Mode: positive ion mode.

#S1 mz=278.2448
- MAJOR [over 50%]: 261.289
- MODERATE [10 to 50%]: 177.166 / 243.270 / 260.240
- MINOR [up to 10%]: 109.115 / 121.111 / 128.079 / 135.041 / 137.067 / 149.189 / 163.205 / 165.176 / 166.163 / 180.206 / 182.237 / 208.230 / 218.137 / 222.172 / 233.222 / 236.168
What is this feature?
Ion formula probably C16H33NNaO+. This ion alone may not settle the call. Much of the strong signal is not assigned to this ion. Retention 23.6 min.

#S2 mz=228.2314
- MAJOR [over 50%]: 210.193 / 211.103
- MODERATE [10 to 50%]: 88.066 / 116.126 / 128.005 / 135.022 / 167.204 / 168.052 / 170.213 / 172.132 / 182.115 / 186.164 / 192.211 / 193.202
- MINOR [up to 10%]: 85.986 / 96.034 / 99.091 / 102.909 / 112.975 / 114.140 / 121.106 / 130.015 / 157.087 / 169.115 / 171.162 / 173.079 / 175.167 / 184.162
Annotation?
Ion formula probably C14H30NO+. Much of the strong signal is not assigned to this ion. Retention 23.7 min.

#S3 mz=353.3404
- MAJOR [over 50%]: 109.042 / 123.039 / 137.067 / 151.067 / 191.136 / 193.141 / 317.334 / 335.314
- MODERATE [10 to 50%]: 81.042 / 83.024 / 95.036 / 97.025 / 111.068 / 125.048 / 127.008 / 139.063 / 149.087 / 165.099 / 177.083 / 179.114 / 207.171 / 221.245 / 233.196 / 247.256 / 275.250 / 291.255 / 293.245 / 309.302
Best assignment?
The ion is C23H45O2+. This scan alone may not settle the call. Much of the strong signal is not assigned to this ion. Retention 23.8 min.

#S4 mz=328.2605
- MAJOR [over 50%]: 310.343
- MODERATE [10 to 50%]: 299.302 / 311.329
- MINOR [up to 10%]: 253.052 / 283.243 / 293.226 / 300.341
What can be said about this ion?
The ion is C20H35NNaO+. This ion alone may not settle the call. Much of the strong signal is not assigned to this ion. Retention 23.9 min.

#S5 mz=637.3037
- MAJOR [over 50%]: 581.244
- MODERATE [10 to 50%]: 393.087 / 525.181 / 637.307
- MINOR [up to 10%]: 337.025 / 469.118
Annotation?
Losses from the precursor: C4H8 to 581.244. Ranked ion formulas (unconfirmed): C27H50NaO15+ (100% of fragment height). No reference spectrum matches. Retention 24.0 min.

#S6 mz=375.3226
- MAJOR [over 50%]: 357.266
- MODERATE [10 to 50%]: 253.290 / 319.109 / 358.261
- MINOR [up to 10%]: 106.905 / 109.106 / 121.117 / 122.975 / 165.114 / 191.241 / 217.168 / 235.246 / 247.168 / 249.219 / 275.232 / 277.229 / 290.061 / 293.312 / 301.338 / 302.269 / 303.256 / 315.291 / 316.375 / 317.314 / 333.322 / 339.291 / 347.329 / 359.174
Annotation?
The ion is C23H44NaO2+. This ion alone may not settle the call. Retention 24.0 min.

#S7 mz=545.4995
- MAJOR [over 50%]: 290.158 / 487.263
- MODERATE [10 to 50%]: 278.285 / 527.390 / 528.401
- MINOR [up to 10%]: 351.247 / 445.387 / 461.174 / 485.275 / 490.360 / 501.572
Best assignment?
Ion formula probably C33H66N2NaO2+. This ion alone may not settle the call. Much of the strong signal is not assigned to this ion. Retention 24.1 min.

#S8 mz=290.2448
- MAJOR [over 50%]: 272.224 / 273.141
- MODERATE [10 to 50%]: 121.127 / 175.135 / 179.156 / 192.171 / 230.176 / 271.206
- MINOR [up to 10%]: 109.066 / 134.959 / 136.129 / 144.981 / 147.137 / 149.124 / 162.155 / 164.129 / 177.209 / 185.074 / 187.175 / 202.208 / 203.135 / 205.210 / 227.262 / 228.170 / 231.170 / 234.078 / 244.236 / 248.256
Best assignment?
Ion formula probably C17H33NNaO+. This ion alone may not settle the call. Much of the strong signal is not assigned to this ion. Retention 24.1 min.

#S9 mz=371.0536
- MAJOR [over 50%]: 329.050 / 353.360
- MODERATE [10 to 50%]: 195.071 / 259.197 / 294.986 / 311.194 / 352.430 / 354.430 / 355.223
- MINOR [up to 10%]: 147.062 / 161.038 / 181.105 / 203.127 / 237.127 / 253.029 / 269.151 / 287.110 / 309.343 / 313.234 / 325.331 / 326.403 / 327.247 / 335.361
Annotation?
Reads as metal adduct ion. This scan alone may not settle the call. Confidence 0.76. Retention 24.2 min.

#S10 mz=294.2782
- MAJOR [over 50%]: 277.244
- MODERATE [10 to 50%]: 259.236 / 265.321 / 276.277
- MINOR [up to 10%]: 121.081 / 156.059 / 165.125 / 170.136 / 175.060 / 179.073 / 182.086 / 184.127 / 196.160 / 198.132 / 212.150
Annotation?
The ion is C19H36NO+. This scan alone may not settle the call. Much of the strong signal is not assigned to this ion. Retention 24.2 min.

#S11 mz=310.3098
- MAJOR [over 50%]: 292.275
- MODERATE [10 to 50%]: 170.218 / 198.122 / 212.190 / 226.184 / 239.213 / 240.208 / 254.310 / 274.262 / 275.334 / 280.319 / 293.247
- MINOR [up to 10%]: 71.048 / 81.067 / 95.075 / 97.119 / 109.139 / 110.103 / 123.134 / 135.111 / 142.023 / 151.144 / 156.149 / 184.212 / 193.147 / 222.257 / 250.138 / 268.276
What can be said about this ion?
Ion formula probably C20H40NO+. This scan alone may not settle the call. Much of the strong signal is not assigned to this ion. Retention 24.2 min.

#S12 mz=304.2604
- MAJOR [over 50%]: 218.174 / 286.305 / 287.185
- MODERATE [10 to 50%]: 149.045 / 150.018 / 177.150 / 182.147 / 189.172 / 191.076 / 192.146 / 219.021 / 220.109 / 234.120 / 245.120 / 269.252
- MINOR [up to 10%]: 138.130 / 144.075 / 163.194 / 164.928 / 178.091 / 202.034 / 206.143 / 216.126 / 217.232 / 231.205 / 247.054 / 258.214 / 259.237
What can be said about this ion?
Ion formula probably C18H35NNaO+. This ion alone may not settle the call. Much of the strong signal is not assigned to this ion. Retention 24.3 min.

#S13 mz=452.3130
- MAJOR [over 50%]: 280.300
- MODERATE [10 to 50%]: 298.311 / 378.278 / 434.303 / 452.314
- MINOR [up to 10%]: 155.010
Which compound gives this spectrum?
A weak lead: LPE O-17:1, C22H46NO6P, [M+H]+. Confidence 0.64. Retention 24.3 min.
Annotated peaks: 452.314: precursor | 434.303: C22H45NO5P+ (loss of H2O) | 378.278: C19H41NO4P+ (loss of C3H6O2) | 298.311: C19H40NO+ (loss of C3H7O5P) | 280.300: C19H38N+ (loss of C3H9O6P)

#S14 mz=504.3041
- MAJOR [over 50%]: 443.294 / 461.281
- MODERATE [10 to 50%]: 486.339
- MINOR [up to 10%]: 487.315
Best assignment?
Ion formula probably C23H48NNaO7P+. This scan alone may not settle the call. Much of the strong signal is not assigned to this ion. Retention 24.3 min.

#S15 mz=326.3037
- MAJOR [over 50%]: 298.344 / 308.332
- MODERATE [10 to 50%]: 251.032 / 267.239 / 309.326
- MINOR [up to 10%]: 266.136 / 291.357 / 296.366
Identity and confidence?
The ion is C20H40NO2+. This scan alone may not settle the call. Much of the strong signal is not assigned to this ion. Retention 24.4 min.

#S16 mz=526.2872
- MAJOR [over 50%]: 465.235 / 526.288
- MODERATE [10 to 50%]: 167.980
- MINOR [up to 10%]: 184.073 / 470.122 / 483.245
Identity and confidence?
Ranked ion formulas (unconfirmed): C27H41N3NaO6+ (92% of fragment height). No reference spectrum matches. Retention 24.4 min.

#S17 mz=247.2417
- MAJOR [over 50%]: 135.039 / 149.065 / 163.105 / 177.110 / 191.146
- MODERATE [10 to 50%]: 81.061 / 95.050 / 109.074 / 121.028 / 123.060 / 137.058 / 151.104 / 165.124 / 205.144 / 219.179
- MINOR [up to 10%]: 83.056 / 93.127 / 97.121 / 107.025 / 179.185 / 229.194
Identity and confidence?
The ion is C18H31+. This scan alone may not settle the call. Much of the strong signal is not assigned to this ion. Retention 24.5 min.

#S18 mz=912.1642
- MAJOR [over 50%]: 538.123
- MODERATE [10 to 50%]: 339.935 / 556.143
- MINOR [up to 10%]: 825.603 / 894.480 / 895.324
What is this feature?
[M+H]+ of C27H44N7O20P3S; a weak lead is 3-Hydroxy-3-methylglutaryl-CoA, CC(O)(CC(=O)O)CC(=O)SCCNC(=O)CCNC(=O)C(O)C(C)(C)COP(=O)(O)OP(=O)(O)OCC1OC(n2cnc3c(N)ncnc32)C(O)C1OP(=O)(O)O or something close to it. This scan alone may not settle the call. Confidence 0.69. Retention 24.5 min.
Chance of each structure for C27H44N7O20P3S [M+H]+: 3-Hydroxy-3-methylglutaryl-CoA, CC(O)(CC(=O)O)CC(=O)SCCNC(=O)CCNC(=O)C(O)C(C)(C)COP(=O)(O)OP(=O)(O)OCC1OC(n2cnc3c(N)ncnc32)C(O)C1OP(=O)(O)O: 0.35 | 3-Hydroxyadipyl-CoA, CC(C)(COP(=O)(O)OP(=O)(O)OCC1OC(n2cnc3c(N)ncnc32)C(O)C1OP(=O)(O)O)C(O)C(=O)NCCC(=O)NCCSC(=O)CC(O)CCC(=O)O: 0.06 | 2-hydroxyadipoyl-CoA, CC(C)(COP(=O)(O)OP(=O)(O)OCC1OC(n2cnc3c(N)ncnc32)C(O)C1OP(=O)(O)O)C(O)C(=O)NCCC(=O)NCCSC(=O)C(O)CCCC(=O)O: 0.03 | other: 0.56

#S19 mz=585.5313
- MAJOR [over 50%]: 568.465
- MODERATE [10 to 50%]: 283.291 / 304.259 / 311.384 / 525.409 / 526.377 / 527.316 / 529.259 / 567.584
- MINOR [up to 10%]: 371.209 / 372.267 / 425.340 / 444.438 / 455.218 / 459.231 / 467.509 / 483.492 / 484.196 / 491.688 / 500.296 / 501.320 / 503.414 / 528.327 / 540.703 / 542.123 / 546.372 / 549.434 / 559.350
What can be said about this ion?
The ion is C36H70N2NaO2+. This ion alone may not settle the call. Much of the strong signal is not assigned to this ion. Retention 24.5 min.

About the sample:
Organism or sample type: Homo sapiens
Acquired on: LTQ Orbitrap Velos
Material: Calu-3 2B4 cells
Time: 7 hours
Treatment: MERS-CoV delta16 mutant infection
Method: lipidomics, positive mode
Project: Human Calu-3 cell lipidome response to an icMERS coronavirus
